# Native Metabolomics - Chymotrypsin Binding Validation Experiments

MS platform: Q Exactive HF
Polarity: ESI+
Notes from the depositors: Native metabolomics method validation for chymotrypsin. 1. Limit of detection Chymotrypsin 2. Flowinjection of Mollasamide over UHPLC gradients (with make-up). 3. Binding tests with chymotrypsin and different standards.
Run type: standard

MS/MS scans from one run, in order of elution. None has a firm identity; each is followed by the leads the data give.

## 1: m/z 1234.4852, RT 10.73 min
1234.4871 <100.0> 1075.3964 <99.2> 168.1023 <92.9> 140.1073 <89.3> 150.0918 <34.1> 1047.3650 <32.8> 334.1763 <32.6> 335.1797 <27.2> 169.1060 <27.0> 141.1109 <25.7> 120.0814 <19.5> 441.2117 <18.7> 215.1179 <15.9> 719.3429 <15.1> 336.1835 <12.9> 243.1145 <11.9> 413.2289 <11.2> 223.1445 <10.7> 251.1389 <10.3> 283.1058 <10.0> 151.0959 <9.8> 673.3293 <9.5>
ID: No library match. No confident formula. Fragments with one fitting formula: 150.0918 C9H12NO+, 140.1073 C8H14NO+, 120.0814 C8H10N+. Possible markers: 120.0814 (phenylalanine immonium).

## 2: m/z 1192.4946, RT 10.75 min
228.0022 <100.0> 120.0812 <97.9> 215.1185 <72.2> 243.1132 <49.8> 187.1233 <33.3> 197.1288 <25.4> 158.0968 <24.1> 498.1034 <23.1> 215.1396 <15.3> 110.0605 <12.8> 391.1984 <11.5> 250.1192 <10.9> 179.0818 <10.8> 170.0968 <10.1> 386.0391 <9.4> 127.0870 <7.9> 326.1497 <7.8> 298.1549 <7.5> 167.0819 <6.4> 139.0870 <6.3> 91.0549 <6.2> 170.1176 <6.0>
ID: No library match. No confident formula. Fragments with one fitting formula: 170.0968 C12H12N+, 167.0819 C8H11N2O2+, 158.0968 C11H12N+, 139.0870 C7H11N2O+, 127.0870 C6H11N2O+, 120.0812 C8H10N+, 110.0605 C6H8NO+, 91.0549 C7H7+. Possible markers: 120.0812 (phenylalanine immonium).

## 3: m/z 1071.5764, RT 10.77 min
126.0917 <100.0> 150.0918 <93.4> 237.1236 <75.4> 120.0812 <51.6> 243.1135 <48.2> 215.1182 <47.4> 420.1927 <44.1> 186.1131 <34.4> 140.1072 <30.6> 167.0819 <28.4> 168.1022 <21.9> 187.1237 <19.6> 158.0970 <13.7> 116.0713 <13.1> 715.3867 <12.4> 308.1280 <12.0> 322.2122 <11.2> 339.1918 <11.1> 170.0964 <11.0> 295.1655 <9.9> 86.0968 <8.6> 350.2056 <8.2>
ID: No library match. No confident formula. Fragments with one fitting formula: 167.0819 C8H11N2O2+, 158.0970 C11H12N+, 150.0918 C9H12NO+, 140.1072 C8H14NO+, 126.0917 C7H12NO+, 120.0812 C8H10N+, 116.0713 C5H10NO2+, 86.0968 C5H12N+. Possible markers: 120.0812 (phenylalanine immonium).

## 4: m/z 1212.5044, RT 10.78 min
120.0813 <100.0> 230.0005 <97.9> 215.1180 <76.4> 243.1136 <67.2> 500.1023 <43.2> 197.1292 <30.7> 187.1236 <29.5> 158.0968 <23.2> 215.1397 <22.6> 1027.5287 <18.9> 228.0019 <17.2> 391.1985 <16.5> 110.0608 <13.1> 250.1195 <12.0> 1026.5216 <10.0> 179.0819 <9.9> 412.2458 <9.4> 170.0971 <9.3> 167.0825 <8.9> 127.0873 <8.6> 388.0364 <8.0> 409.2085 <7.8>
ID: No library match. No confident formula. Fragments with one fitting formula: 170.0971 C12H12N+, 167.0825 C8H11N2O2+, 158.0968 C11H12N+, 127.0873 C6H11N2O+, 120.0813 C8H10N+, 110.0608 C6H8NO+. Possible markers: 120.0813 (phenylalanine immonium).

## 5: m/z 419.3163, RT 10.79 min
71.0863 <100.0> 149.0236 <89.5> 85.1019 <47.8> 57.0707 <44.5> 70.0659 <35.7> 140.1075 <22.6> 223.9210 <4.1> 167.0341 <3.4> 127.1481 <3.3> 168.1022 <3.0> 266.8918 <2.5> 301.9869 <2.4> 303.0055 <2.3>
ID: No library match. No confident formula. Fragments with one fitting formula: 149.0236 C8H5O3+, 140.1075 C8H14NO+, 85.1019 C6H13+, 71.0863 C5H11+, 70.0659 C4H8N+. Possible markers: 149.0236 (phthalate), 70.0659 (proline immonium).

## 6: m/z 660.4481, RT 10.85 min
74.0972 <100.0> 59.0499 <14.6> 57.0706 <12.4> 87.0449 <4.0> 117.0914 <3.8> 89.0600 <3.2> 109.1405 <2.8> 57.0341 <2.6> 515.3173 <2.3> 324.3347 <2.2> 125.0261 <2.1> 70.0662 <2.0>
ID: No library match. Ranked ion formulas (unconfirmed): C38H62NO8+ (score 0.74, explains 66%). The first would be C38H61NO8 as [M+H]+. Assuming C38H62NO8+: main product ions: 87.0449 C4H7O2+, 74.0972 C4H12N+, 59.0499 C3H7O+, 57.0706 C4H9+.

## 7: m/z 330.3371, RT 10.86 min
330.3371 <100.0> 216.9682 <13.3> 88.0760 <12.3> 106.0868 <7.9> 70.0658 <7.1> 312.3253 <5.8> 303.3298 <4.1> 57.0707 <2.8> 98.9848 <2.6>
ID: The ion is C20H44NO2+.
Peaks: 330.3371 C20H44NO2+ precursor; 57.0707 C4H9+

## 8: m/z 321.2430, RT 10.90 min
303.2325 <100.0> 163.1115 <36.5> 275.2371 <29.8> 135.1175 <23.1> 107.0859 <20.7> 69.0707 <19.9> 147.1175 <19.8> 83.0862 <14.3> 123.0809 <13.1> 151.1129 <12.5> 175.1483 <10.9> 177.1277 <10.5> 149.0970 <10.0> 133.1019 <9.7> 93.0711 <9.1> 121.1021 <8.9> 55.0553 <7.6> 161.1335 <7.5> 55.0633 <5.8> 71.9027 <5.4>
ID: [M+H]+ of C20H32O3; a weak lead is 12,15-Epoxy-13,14-dimethyloctadeca-12,14,16-trienoic acid, CC=Cc1oc(CCCCCCCCCCC(=O)O)c(C)c1C or something close to it.
Ranked candidates for C20H32O3 [M+H]+: 12,15-Epoxy-13,14-dimethyloctadeca-12,14,16-trienoic acid, CC=Cc1oc(CCCCCCCCCCC(=O)O)c(C)c1C, p=55%; 6-Oxocativic acid, CC1=CC(=O)C2C(C)(C)CCCC2(C)C1CCC(C)CC(=O)O, p=6%; none of these, p=39%
Peaks: 303.2325 C20H31O2+ (H2O lost); 177.1277 C12H17O+; 175.1483 C13H19+; 163.1115 C11H15O+; 161.1335 C12H17+; 151.1129 C10H15O+; 149.0970 C10H13O+; 147.1175 C11H15+; 135.1175 C10H15+; 133.1019 C10H13+; 123.0809 C8H11O+; 121.1021 C9H13+; 107.0859 C8H11+; 93.0711 C7H9+; 83.0862 C6H11+; 69.0707 C5H9+; 55.0553 C4H7+
